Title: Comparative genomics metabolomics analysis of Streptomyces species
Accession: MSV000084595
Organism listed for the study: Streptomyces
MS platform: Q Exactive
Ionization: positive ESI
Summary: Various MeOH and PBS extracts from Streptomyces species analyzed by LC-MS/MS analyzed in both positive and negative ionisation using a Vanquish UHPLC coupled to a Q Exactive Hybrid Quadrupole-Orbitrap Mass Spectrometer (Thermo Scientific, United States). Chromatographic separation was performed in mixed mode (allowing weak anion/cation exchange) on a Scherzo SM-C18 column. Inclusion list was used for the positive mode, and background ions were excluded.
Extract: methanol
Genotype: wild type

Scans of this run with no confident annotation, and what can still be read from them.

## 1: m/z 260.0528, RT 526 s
{"mz": [70.0658, 86.0970, 91.0547, 107.0495, 136.0758, 158.1176, 191.0701, 201.0525, 219.0651, 243.1130], "intensity": [45, 62, 21, 23, 49, 24, 18, 24, 100, 25], "assignment": ["C4H8N+ (C7H3NaO5 lost)", "", "C7H7+ (C4H4NNaO5 lost)", "C7H7O+ (C4H4NNaO4 lost)", "C8H10NO+ (C3HNaO4 lost)", "", "C11H11O3+ (NNaO2 lost)", "C10H10NaO3+ (CHNO2 lost)", "", ""]}
Annotation: Ion formula probably C11H11NNaO5+. This ion alone may not settle the call.

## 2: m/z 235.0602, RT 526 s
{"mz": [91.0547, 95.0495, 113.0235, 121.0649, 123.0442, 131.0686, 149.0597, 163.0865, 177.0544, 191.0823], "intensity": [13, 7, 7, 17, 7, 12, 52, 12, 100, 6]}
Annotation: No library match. Formula candidates: C10H13F2O2S+, score 0.17. Losses from the precursor: C3H2O3 to 149.0597. By mass alone: 123.0442 C7H7O2+, 121.0649 C8H9O+, 113.0235 C5H5O3+, 95.0495 C6H7O+, 91.0547 C7H7+.

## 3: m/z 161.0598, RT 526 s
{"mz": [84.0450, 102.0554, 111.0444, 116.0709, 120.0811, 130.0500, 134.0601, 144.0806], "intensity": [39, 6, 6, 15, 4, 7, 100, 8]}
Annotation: Composition C10H9O2+; not identified further. This ion alone may not settle the call. Some main peaks are unassigned, so the spectrum may be mixed.

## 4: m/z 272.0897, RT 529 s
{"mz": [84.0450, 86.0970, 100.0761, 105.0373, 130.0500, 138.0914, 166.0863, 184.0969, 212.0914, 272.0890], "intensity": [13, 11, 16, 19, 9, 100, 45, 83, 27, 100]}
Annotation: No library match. Formula candidates: C13H15NNaO4+, score 0.18. By mass alone: 138.0914 C8H12NO+, 130.0500 C5H8NO3+, 100.0761 C5H10NO+, 86.0970 C5H12N+, 84.0450 C4H6NO+.

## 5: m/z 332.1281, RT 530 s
{"mz": [86.0970, 98.0605, 119.0494, 147.0441, 170.0600, 186.1237, 226.0864, 254.0811, 314.1026, 332.1279], "intensity": [2, 2, 3, 16, 3, 2, 2, 13, 3, 100], "assignment": ["", "C5H8NO+", "C8H7O+", "C9H7O2+ (C12H11NO lost)", "C11H8NO+ (C10H10O2 lost)", "", "C14H12NO2+ (C7H6O lost)", "C15H12NO3+ (C6H6 lost)", "", "C21H18NO3+ precursor"]}
Annotation: C21H18NO3+; most likely C21H17NO3 as [M+H]+. No structure assigned.

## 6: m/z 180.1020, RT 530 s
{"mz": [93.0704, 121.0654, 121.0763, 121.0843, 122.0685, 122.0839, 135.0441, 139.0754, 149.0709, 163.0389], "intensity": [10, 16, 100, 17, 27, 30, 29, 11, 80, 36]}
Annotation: Ion formula probably C10H14NO2+. Some main peaks are unassigned, so the spectrum may be mixed.

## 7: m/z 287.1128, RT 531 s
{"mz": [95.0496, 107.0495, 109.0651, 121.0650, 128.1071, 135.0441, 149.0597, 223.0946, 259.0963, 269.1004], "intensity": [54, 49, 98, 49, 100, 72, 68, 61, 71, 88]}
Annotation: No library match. No formula scored well. Losses from the precursor: C6H12O6 to 107.0495. By mass alone: 128.1071 C7H14NO+, 121.0650 C8H9O+, 109.0651 C7H9O+, 107.0495 C7H7O+, 95.0496 C6H7O+.

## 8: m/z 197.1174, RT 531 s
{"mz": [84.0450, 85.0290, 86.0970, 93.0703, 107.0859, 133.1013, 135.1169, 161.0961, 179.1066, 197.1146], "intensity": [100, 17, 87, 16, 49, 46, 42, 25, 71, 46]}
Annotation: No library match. No formula scored well. Losses from the precursor: H2O to 179.1066, 2 H2O to 161.0961, CH2O2 + H2O to 133.1013. By mass alone: 135.1169 C10H15+, 133.1013 C10H13+, 107.0859 C8H11+, 93.0703 C7H9+, 86.0970 C5H12N+, 85.0290 C4H5O2+.
